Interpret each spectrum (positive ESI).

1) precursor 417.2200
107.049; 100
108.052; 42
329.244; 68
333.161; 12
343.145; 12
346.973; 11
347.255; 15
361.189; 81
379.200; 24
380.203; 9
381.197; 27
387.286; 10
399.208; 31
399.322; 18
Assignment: Small ions: 107.049 C7H7O+. RT 1158 s.

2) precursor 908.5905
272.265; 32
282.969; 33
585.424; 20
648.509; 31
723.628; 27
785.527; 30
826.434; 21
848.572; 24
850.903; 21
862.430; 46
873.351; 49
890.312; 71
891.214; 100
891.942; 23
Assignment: Precursor loses C2H4O2 to 848.572. RT 1170 s.

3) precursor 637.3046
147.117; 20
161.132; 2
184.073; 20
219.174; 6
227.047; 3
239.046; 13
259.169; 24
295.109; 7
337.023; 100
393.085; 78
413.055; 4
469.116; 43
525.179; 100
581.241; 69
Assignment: Ion C33H51O8P2+, likely [M+H]+ of C33H50O8P2; structure open. RT 1203 s.
Peak assignments: 581.241 C29H43O8P2+ (loss of C4H8); 525.179 C25H35O8P2+; 469.116 C21H27O8P2+; 393.085 C15H23O8P2+; 337.023 C11H15O8P2+; 295.109 C15H20O4P+; 259.169 C17H23O2+; 239.046 C11H12O4P+; 219.174 C15H23O+; 184.073 C9H12O4+•; 147.117 C11H15+
Candidates for C33H50O8P2 [M+H]+, with the chance of each: CC(C)(C)c1ccc(OP2(=O)OCC3(CO2)COP(=O)(Oc2ccc(C(C)(C)C)cc2C(C)(C)C)OC3)c(C(C)(C)C)c1, p=0.57; something else, p=0.43

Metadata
Organism or sample type: Homo sapiens
Mass spectrometer: LTQ Orbitrap Velos
Preparation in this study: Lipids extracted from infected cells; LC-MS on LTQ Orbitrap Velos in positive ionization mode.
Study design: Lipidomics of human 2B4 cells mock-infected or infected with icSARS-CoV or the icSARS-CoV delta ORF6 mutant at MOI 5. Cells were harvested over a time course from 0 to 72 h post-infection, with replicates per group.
Time: 36 h post-infection
Treatment: icSARS-CoV delta ORF6 mutant infection
Strain: 2B4
Dose: MOI 5
Material: cells
Method: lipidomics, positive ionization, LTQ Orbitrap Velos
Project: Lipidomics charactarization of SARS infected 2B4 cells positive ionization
Tags: proteomics
